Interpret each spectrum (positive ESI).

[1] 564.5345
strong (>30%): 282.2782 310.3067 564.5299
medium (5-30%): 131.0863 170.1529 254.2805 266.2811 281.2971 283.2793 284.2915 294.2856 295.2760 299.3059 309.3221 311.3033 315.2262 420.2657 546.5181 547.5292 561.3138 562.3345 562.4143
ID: Ion formula probably C36H70NO3+. Some main peaks are unassigned, so the spectrum may be mixed. It comes off at 13.7 min.

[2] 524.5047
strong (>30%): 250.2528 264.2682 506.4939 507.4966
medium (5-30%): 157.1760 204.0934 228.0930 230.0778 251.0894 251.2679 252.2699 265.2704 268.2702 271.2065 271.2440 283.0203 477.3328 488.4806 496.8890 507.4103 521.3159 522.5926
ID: Ion C33H66NO3+, likely [M+H]+ of C33H65NO3; structure open. It comes off at 13.5 min.

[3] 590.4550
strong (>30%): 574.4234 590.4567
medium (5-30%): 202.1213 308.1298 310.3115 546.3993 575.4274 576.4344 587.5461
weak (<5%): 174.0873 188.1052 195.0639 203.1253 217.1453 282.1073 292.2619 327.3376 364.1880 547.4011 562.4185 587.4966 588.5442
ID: Small ions: 174.0873 C6H12N3O3+. No confident formula. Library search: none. It comes off at 13.3 min.

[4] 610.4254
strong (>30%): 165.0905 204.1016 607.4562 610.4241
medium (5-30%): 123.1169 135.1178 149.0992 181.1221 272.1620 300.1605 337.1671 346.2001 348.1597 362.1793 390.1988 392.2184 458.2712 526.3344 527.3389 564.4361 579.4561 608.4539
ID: Small ions: 123.1169 C9H15+. No confident formula. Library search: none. It comes off at 13.6 min.

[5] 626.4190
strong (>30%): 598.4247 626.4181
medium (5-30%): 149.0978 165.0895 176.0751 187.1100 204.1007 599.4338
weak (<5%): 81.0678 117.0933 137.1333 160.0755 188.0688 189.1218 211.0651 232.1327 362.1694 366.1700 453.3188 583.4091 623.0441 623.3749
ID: Losses from the precursor: CO to 598.4247. No confident formula. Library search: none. It comes off at 13.4 min.

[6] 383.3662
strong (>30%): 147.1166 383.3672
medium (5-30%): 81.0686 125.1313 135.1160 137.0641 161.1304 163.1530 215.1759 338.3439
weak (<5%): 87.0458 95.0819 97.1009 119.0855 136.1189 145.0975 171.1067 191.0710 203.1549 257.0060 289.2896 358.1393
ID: Ion formula probably C28H47+. Class: Steroids and steroid derivatives. It comes off at 13.6 min.
Assigned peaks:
  97.1009: C7H13+
  119.0855: C9H11+
  125.1313: C9H17+
  135.1160: C10H15+
  147.1166: C11H15+
  289.2896: C21H37+ (loss of C7H10)
  383.3672: precursor

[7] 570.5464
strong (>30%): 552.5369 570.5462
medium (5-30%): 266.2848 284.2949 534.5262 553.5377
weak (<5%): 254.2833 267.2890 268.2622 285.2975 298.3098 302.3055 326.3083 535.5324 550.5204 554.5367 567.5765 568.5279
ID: The ion is C35H72NO4+. It comes off at 13.5 min.

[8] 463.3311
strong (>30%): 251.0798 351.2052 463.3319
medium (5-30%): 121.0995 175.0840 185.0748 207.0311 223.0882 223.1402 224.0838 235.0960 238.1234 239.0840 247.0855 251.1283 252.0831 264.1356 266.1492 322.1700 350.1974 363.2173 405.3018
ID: Ion C30H43N2O2+, likely [M+H]+ of C30H42N2O2; structure open. It comes off at 13.3 min.

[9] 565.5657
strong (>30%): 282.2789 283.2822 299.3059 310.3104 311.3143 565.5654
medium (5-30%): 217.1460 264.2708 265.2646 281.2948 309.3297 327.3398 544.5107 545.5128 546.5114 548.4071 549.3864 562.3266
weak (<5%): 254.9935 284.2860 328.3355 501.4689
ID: [M+H]+ of C36H72N2O2; a weak lead is N-[2-(hexadecanoylamino)ethyl]octadecanamide, CCCCCCCCCCCCCCCCCC(=O)NCCNC(=O)CCCCCCCCCCCCCCC or something close to it. A better scan would help confirm this. It comes off at 13.4 min.
Chance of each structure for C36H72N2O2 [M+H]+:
  N-[2-(hexadecanoylamino)ethyl]octadecanamide, CCCCCCCCCCCCCCCCCC(=O)NCCNC(=O)CCCCCCCCCCCCCCC 0.69
  something else 0.31
Assigned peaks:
  281.2948: C18H37N2+
  282.2789: C18H36NO+
  299.3059: C18H39N2O+
  310.3104: C20H40NO+
  565.5654: precursor

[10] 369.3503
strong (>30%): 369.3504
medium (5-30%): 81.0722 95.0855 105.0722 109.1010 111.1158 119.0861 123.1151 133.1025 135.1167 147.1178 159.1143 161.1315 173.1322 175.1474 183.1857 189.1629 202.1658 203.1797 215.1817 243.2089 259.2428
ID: The ion is C27H45+. A better scan would help confirm this. It comes off at 13.3 min.

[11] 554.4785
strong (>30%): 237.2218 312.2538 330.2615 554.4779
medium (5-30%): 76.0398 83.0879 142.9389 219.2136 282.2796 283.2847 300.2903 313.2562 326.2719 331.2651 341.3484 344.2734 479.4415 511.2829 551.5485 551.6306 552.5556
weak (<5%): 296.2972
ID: Ion formula probably C33H64NO5+. The call may need more than this one scan. It comes off at 13.5 min.
Chance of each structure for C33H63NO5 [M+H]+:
  Topostin B-553, CCCCCCCCCCCCCC(CC(=O)NCC(=O)O)OC(=O)CCCCCCCCCCCC(C)C 0.06
  CC(C)CCCCCCCCCCCC(=O)OC(CCCCCCCCCCC(C)C)CC(=O)NCC(=O)O 0.04
  something else 0.90
Assigned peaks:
  76.0398: C2H6NO2+
  237.2218: C16H29O+
  282.2796: C18H36NO+
  300.2903: C18H38NO2+
  312.2538: C18H34NO3+
  554.4779: precursor

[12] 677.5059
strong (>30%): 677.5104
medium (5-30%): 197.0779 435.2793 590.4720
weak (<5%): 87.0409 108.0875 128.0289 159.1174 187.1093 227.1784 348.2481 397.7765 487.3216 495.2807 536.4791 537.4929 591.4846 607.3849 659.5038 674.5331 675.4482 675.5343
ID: The ion is C37H70N2NaO7+. This ion alone may not settle the call. It comes off at 13.2 min.

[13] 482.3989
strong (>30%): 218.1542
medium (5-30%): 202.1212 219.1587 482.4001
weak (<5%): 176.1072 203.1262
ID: Formula candidates: C32H52NO2+, score 0.72. If right, neutral C32H51NO2, [M+H]+. Under C32H52NO2+: peaks explained: 218.1542 C14H20NO+, 176.1072 C11H14NO+. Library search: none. It comes off at 13.7 min.

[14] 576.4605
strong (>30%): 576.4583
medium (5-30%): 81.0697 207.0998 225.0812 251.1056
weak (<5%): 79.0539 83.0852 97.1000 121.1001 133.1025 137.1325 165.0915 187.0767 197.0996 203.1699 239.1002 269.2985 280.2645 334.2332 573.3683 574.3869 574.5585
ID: The ion is C33H63NNaO5+. This ion alone may not settle the call. It comes off at 13.5 min.

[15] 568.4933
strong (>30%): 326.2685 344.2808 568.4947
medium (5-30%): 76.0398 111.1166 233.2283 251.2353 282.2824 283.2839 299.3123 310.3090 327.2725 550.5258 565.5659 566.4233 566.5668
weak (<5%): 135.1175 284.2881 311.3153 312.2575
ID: The ion is C34H66NO5+. A better scan would help confirm this. It comes off at 13.7 min.

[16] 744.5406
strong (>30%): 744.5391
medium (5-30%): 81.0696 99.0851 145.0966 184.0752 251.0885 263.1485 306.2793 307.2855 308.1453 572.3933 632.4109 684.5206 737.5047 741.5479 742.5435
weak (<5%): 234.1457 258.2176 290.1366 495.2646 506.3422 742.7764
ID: Losses from the precursor: C2H4O2 to 684.5206. Small ions: 145.0966 C6H13N2O2+, 81.0696 C6H9+. No confident formula. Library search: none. It comes off at 13.4 min.

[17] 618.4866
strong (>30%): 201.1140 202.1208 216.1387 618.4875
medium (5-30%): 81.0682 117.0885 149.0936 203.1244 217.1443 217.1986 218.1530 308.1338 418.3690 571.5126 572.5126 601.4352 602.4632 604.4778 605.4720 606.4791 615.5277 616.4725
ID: Ion formula probably C41H64NO3+. This ion alone may not settle the call. It comes off at 13.6 min.

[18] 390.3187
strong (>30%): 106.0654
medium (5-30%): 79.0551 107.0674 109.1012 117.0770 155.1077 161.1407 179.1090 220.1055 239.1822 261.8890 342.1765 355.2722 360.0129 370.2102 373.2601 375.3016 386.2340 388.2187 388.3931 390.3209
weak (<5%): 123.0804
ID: Small ions: 109.1012 C8H13+, 106.0654 C7H8N+. No confident formula. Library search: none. It comes off at 13.4 min.

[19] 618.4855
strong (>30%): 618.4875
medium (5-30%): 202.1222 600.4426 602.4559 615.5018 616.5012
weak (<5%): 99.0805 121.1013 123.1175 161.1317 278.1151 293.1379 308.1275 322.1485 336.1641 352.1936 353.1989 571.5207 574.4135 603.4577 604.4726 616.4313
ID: Small ions: 161.1317 C12H17+, 121.1013 C9H13+, 99.0805 C6H11O+. No confident formula. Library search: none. It comes off at 13.2 min.

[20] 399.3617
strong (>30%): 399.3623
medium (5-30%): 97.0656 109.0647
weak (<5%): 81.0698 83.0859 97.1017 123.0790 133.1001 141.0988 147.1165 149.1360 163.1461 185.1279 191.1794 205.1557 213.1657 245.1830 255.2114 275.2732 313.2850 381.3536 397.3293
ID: Ion C28H47O+, likely [M+H]+ of C28H46O; structure open. Class: Steroids and steroid derivatives. It comes off at 13.3 min.
Chance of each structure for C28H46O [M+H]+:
  CCC(C)CCCC(C)C1CCC2C3CCC4=CC(=O)CCC4(C)C3CCC12C 0.20
  campest-4-en-3-one, CC(C)C(C)CCC(C)C1CCC2C3CCC4=CC(=O)CCC4(C)C3CCC12C 0.08
  CC(C)CCCC(C)C1CCC2C3C(C)CC4=CC(=O)CCC4(C)C3CCC12C 0.03
  CCC(CCCC(C)C)C1CCC2C3CCC4=CC(=O)CCC4(C)C3CCC12C 0.03
  something else 0.66
Assigned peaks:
  81.0698: C6H9+
  83.0859: C6H11+
  97.0656: C6H9O+
  97.1017: C7H13+
  109.0647: C7H9O+
  133.1001: C10H13+
  147.1165: C11H15+
  191.1794: C14H23+
  275.2732: C20H35+
  399.3623: precursor

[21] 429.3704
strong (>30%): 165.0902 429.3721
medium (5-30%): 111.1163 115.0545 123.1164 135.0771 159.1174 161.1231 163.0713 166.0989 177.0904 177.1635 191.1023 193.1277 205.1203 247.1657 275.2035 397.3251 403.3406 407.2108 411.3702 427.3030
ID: The ion is C29H49O2+. A better scan would help confirm this. It comes off at 13.5 min.

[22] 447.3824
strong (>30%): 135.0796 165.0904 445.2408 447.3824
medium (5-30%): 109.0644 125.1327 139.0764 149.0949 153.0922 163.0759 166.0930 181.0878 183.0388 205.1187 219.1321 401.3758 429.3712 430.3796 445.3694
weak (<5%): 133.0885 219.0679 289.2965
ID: Ion formula probably C29H51O3+. This ion alone may not settle the call. It comes off at 13.3 min.
Assigned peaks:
  109.0644: C7H9O+
  125.1327: C9H17+
  135.0796: C9H11O+
  149.0949: C10H13O+
  163.0759: C10H11O2+
  165.0904: C10H13O2+
  401.3758: C28H49O+ (loss of CH2O2)
  429.3712: C29H49O2+ (loss of H2O)
  430.3796: C29H50O2+•
  447.3824: precursor

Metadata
Organism or sample type: Mus musculus
Mass spectrometer: Bruker impact HD (Q-TOF)
Time: embryonic day 15.5
Data set: Maternal and fetal metabolites during MIA (mosue) E15.5
